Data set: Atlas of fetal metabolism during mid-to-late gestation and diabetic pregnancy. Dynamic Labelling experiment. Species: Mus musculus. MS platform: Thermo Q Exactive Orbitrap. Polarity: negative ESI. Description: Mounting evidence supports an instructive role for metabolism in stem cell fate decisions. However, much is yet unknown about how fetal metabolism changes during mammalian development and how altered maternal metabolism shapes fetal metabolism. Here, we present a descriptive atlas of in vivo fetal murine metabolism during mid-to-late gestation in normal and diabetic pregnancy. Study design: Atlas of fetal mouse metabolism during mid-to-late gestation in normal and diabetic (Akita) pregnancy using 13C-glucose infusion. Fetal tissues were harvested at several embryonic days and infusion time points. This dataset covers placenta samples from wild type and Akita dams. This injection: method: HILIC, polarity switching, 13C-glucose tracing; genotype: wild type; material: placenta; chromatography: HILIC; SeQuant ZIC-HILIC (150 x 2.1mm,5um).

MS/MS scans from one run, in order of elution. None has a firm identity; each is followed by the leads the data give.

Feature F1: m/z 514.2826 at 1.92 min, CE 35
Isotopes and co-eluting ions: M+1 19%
61.9869 19
238.8354 15
255.2326 20 C16H31O2-
265.2036 17 C13H29O5-
514.2827 999 C26H44NO7S- precursor
Call: Ion formula probably C26H44NO7S-. Confidence 0.65.

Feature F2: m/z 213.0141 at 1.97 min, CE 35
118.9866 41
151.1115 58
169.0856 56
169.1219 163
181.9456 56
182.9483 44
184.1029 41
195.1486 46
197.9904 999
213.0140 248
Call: Formula candidates: C10H10ClOS-, score 0.13. The spectrum may be mixed.

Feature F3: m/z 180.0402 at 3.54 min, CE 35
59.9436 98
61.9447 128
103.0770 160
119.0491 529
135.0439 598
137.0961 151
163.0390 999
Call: Formula candidates: C7H6N3O3-, score 0.70. The spectrum may be mixed.

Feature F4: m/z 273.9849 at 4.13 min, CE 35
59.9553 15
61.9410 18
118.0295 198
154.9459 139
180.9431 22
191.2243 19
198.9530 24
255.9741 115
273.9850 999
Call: Reads as inorganic or metal-containing ion. Confidence 0.65.

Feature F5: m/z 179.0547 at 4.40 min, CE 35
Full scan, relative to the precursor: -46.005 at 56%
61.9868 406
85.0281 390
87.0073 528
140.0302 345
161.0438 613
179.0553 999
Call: Ion formula probably C6H11O6-.

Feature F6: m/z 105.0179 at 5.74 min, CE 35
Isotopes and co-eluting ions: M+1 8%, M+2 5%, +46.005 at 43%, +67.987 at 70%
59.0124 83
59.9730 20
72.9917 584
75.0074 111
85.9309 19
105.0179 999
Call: Mass differences fit CH2O to 75.0074, CH4O to 72.9917, CH2O2 to 59.0124.

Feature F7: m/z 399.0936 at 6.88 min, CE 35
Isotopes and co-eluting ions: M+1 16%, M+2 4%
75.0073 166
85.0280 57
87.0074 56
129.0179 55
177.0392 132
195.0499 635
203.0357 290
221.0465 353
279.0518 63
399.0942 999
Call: Formula candidates: C18H15N4O7-, score 0.55. Top candidate: [M-H]- of C18H16N4O7.

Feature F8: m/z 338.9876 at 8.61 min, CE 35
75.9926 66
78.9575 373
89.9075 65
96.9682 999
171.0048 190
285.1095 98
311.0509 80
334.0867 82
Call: Ion C6H13O12P2-, likely [M-H]- of C6H14O12P2; structure open.
